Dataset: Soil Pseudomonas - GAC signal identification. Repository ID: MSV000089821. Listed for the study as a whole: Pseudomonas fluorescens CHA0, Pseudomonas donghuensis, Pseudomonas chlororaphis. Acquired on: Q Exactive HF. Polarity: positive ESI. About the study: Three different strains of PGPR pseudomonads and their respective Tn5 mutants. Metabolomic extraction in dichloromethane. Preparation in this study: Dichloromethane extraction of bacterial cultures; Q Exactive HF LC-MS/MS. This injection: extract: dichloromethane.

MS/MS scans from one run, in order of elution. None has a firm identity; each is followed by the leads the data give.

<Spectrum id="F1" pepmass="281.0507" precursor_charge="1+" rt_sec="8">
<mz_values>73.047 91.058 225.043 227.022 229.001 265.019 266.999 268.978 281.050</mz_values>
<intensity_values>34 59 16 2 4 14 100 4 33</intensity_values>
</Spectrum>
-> Likely siloxane background ion. Estimated probability 0.95.

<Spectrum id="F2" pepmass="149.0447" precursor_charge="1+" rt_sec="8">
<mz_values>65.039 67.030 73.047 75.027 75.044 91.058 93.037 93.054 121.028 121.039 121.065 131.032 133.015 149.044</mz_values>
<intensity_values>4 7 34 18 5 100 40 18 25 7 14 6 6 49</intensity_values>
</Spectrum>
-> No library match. No confident formula. Small ions: 93.054 C3H9O3+, 75.044 C3H7O2+.

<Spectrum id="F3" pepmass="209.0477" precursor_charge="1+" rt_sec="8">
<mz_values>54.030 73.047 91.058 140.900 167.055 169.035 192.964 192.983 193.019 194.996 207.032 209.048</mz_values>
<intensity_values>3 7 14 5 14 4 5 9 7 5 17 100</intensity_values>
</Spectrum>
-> Likely siloxane background ion. Estimated probability 0.95.

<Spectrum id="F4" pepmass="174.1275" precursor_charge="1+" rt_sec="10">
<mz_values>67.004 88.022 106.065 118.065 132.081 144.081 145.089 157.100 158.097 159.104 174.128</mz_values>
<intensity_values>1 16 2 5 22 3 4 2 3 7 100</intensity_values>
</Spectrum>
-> Assigned ions: 158.097 C11H12N+, 144.081 C10H10N+, 132.081 C9H10N+, 118.065 C8H8N+. [M+H]+ of C12H15N, probably 2,2,4-Trimethyl-1,2-dihydroquinoline, CC1=CC(C)(C)Nc2ccccc21. Estimated probability 0.82.
Chance of each structure for C12H15N [M+H]+: 2,2,4-Trimethyl-1,2-dihydroquinoline, CC1=CC(C)(C)Nc2ccccc21 0.82 | other 0.18

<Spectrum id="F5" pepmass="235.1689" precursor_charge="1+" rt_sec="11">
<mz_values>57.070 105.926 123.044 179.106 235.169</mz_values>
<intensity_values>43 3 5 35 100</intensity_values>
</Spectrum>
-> Main product ions: 179.106 C11H15O2+, 123.044 C7H7O2+, 57.070 C4H9+. [M+H]+ of C15H22O2, probably 3,5-Ditert-butyl-4-hydroxybenzaldehyde, CC(C)(C)c1cc(C=O)cc(C(C)(C)C)c1O. Estimated probability 0.75.
Chance of each structure for C15H22O2 [M+H]+: 3,5-Ditert-butyl-4-hydroxybenzaldehyde, CC(C)(C)c1cc(C=O)cc(C(C)(C)C)c1O 0.75 | 3,5-Di-tert-butylsalicylaldehyde, CC(C)(C)c1cc(C=O)c(O)c(C(C)(C)C)c1 0.06 | other 0.19

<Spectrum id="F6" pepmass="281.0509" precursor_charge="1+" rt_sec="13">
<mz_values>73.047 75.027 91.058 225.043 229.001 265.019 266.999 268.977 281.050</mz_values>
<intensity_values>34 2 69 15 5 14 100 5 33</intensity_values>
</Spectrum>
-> Likely siloxane background ion. Estimated probability 0.95.

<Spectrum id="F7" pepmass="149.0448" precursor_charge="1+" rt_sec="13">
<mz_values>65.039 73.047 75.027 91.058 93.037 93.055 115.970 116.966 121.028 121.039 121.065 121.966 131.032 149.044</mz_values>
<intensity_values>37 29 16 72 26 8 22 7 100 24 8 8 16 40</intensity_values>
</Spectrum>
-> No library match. No confident formula. Small ions: 121.039 C6H5N2O+, 93.055 C3H9O3+.

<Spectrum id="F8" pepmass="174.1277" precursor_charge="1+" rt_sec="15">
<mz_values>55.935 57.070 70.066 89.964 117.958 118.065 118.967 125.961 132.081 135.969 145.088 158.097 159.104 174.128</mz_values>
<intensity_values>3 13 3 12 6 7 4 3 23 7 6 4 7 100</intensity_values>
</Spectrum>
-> Fragment formulas: 132.081 C9H10N+, 118.065 C8H8N+, 57.070 C4H9+. Ion C12H16N+, likely [M+H]+ of C12H15N; structure open. Estimated probability 0.83.
Chance of each structure for C12H15N [M+H]+: 2,2,4-Trimethyl-1,2-dihydroquinoline, CC1=CC(C)(C)Nc2ccccc21 0.36 | 3-tert-butyl-1H-indole, CC(C)(C)c1c[nH]c2ccccc12 0.06 | 2-tert-butyl-3H-indole, CC(C)(C)C1=Nc2ccccc2C1 0.04 | other 0.54

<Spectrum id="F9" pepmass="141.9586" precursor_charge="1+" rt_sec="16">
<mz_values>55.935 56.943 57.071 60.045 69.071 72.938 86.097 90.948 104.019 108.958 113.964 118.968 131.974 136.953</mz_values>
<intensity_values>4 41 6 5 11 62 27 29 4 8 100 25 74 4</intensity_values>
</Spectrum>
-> Likely inorganic or metal-containing ion. Estimated probability 0.80.

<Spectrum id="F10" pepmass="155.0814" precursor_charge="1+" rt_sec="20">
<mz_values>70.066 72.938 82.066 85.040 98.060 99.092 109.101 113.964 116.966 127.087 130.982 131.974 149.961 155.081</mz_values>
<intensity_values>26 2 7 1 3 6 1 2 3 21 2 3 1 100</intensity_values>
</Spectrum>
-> Assigned ions: 127.087 C6H11N2O+, 70.066 C4H8N+. [M+H]+ of C7H10N2O2; probably Cyclo-prolylglycine, O=C1NCC(=O)N2CCCC12 or a near isomer. Class: Carboxylic acids and derivatives. Estimated probability 0.78.
Chance of each structure for C7H10N2O2 [M+H]+: Cyclo-prolylglycine, O=C1NCC(=O)N2CCCC12 0.78 | 3-propylidenepiperazine-2,5-dione, CCC=C1NC(=O)CNC1=O 0.04 | other 0.18

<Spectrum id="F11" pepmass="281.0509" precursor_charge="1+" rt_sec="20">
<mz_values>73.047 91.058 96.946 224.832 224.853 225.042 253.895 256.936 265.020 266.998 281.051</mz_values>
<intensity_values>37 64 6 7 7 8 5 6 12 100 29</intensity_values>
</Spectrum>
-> Likely siloxane background ion. Estimated probability 0.95.

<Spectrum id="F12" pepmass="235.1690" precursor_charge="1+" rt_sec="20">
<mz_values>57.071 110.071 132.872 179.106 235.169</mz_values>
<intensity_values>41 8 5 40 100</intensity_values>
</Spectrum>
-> Main product ions: 179.106 C11H15O2+, 57.071 C4H9+. [M+H]+ of C15H22O2; a weak lead is 3,5-Ditert-butyl-4-hydroxybenzaldehyde, CC(C)(C)c1cc(C=O)cc(C(C)(C)C)c1O or something close to it. Estimated probability 0.52.
Chance of each structure for C15H22O2 [M+H]+: 3,5-Ditert-butyl-4-hydroxybenzaldehyde, CC(C)(C)c1cc(C=O)cc(C(C)(C)C)c1O 0.46 | 3,5-Di-tert-butylsalicylaldehyde, CC(C)(C)c1cc(C=O)c(O)c(C(C)(C)C)c1 0.07 | other 0.47

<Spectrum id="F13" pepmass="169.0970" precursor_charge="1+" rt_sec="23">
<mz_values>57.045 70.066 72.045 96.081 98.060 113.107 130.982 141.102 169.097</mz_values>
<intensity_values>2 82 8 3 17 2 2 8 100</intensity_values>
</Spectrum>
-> [M+H]+ of C8H12N2O2, probably Cyclo(-Ala-Pro), CC1N=C(O)C2CCCN2C1=O. Class: Carboxylic acids and derivatives. Estimated probability 0.71.
Chance of each structure for C8H12N2O2 [M+H]+: Cyclo(-Ala-Pro), CC1N=C(O)C2CCCN2C1=O 0.71 | other 0.29

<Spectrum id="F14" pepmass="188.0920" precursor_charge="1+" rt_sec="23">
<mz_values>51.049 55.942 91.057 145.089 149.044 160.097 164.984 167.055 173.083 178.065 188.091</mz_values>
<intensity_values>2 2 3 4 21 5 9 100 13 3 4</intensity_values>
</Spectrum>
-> Likely siloxane background ion. Estimated probability 0.95.

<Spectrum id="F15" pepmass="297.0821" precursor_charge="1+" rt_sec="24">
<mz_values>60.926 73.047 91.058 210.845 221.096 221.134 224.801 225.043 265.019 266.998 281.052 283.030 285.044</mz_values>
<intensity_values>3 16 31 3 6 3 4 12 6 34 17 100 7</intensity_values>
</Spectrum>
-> Reads as iron adduct ion (FeC10H25O4S+). Estimated probability 0.68.

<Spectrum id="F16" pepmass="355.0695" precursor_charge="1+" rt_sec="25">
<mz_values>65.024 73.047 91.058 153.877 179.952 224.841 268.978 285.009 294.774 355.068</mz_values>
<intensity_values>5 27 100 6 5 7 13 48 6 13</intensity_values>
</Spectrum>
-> Likely siloxane background ion. Estimated probability 0.95.

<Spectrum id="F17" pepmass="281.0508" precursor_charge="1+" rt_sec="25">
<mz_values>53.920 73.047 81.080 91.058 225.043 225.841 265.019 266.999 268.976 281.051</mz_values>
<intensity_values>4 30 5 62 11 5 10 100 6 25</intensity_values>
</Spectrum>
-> Likely siloxane background ion. Estimated probability 0.95.

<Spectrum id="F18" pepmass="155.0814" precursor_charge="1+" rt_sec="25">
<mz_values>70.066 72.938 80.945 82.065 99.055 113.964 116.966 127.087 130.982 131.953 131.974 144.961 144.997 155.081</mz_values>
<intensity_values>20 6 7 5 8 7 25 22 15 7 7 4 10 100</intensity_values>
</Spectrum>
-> Main product ions: 127.087 C6H11N2O+, 70.066 C4H8N+. Ion C7H11N2O2+, likely [M+H]+ of C7H10N2O2; structure open.

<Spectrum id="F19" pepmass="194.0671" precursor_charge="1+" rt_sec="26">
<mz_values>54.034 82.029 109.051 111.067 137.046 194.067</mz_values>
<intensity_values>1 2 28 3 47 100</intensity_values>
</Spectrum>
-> Fragment formulas: 137.046 C5H5N4O+, 111.067 C4H7N4+, 109.051 C4H5N4+. [M+H]+ of C7H7N5O2; best candidate, uncertain: Toxoflavin, Cn1ncnc2c(=O)n(C)c(=O)nc1-2. Estimated probability 0.56.
Chance of each structure for C7H7N5O2 [M+H]+: Toxoflavin, Cn1ncnc2c(=O)n(C)c(=O)nc1-2 0.56 | Fervenulin, Cn1c(=O)c2ncnnc2n(C)c1=O 0.14 | 3,6-dimethyl-4aH-pyrimido[5,4-e][1,2,4]triazine-5,7-dione, CC1=NC2C(=O)N(C)C(=O)N=C2N=N1 0.06 | CN1C(=O)C(=N)C(=NC#N)N(C)C1=O 0.03 | other 0.21

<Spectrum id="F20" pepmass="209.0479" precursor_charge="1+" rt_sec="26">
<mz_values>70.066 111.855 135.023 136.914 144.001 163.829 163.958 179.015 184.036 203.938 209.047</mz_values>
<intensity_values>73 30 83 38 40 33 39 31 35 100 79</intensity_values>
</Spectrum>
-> Likely inorganic or metal-containing ion. A better scan would help confirm this. Estimated probability 0.78.

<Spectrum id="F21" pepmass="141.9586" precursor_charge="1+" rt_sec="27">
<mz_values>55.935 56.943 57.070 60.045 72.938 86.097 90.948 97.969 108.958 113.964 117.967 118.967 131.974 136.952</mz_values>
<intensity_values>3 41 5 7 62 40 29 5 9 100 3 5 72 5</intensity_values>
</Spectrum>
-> Likely inorganic or metal-containing ion. Estimated probability 0.80.

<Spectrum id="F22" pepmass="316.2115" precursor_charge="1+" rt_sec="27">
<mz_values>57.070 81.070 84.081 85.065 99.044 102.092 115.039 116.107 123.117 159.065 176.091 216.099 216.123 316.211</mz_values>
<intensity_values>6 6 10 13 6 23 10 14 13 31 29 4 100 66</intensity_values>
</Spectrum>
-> Peaks explained: 216.123 C10H18NO4+, 176.091 C7H14NO4+, 159.065 C7H11O4+, 116.107 C6H14NO+, 102.092 C5H12NO+, 85.065 C5H9O+. [M+H]+ of C16H29NO5; best candidate, uncertain: COC(=O)CCC(=O)OCCN1C(C)(C)CC(O)CC1(C)C. Estimated probability 0.64.
Chance of each structure for C16H29NO5 [M+H]+: COC(=O)CCC(=O)OCCN1C(C)(C)CC(O)CC1(C)C 0.64 | C=C(CC(=O)OC)OOCCN1C(C)(C)CC(O)CC1(C)C 0.06 | COC(=O)CCC(=O)OCCN1C(C)(C)CCC(O)C1(C)C 0.03 | other 0.27

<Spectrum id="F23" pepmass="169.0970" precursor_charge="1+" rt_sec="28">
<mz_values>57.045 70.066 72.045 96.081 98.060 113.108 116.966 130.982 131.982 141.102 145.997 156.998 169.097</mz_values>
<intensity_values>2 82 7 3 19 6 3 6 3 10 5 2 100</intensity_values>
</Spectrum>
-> Fragment formulas: 141.102 C7H13N2O+, 98.060 C5H8NO+, 70.066 C4H8N+. [M+H]+ of C8H12N2O2, probably Cyclo(-Ala-Pro), CC1N=C(O)C2CCCN2C1=O. Class: Carboxylic acids and derivatives. Estimated probability 0.70.
Chance of each structure for C8H12N2O2 [M+H]+: Cyclo(-Ala-Pro), CC1N=C(O)C2CCCN2C1=O 0.70 | other 0.30

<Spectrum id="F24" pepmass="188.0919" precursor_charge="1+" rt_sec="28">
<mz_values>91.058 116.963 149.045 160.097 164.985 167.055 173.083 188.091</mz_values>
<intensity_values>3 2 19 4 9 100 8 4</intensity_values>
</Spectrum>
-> Likely siloxane background ion. Estimated probability 0.95.

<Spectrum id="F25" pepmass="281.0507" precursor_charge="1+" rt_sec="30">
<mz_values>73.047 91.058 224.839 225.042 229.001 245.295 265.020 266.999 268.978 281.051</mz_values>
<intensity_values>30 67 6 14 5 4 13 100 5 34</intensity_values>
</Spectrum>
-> Likely siloxane background ion. Estimated probability 0.95.

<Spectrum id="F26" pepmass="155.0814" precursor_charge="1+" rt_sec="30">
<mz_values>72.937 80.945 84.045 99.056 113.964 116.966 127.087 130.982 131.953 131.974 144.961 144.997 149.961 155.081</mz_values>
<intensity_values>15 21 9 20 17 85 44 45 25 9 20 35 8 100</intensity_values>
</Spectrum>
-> Fragment formulas: 127.087 C6H11N2O+, 99.056 C4H7N2O+, 84.045 C4H6NO+. Ion C7H11N2O2+, likely [M+H]+ of C7H10N2O2; structure open. Much of the strong signal is not assigned to this ion.

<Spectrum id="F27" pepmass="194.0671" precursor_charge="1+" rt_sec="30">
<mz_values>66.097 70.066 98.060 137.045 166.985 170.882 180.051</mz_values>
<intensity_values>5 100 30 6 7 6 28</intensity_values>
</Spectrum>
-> Assigned ions: 180.051 C6H6N5O2+, 137.045 C5H5N4O+, 98.060 C5H8NO+, 70.066 C4H8N+. Ion C7H8N5O2+, likely [M+H]+ of C7H7N5O2; structure open. Estimated probability 0.73.
Chance of each structure for C7H7N5O2 [M+H]+: methyl 6-amino-7H-purine-8-carboxylate, COC(=O)c1nc2ncnc(N)c2[nH]1 0.48 | other 0.52

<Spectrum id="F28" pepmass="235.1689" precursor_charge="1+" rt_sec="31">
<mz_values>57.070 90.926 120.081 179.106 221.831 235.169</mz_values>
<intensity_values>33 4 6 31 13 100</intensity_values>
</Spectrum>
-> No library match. No confident formula. Losses from the precursor: C4H8 to 179.106.

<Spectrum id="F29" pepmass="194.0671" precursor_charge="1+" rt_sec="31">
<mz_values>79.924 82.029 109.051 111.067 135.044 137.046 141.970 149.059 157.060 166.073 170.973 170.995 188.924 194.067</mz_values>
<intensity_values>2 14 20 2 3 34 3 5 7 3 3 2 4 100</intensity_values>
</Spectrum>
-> Fragments: 137.046 C5H5N4O+, 109.051 C4H5N4+. [M+H]+ of C7H7N5O2; best candidate, uncertain: Toxoflavin, Cn1ncnc2c(=O)n(C)c(=O)nc1-2. Class: Diazines. Estimated probability 0.55.
Chance of each structure for C7H7N5O2 [M+H]+: Toxoflavin, Cn1ncnc2c(=O)n(C)c(=O)nc1-2 0.55 | Fervenulin, Cn1c(=O)c2ncnnc2n(C)c1=O 0.14 | 3,6-dimethyl-4aH-pyrimido[5,4-e][1,2,4]triazine-5,7-dione, CC1=NC2C(=O)N(C)C(=O)N=C2N=N1 0.06 | CN1C(=O)C(=N)C(=NC#N)N(C)C1=O 0.03 | other 0.22
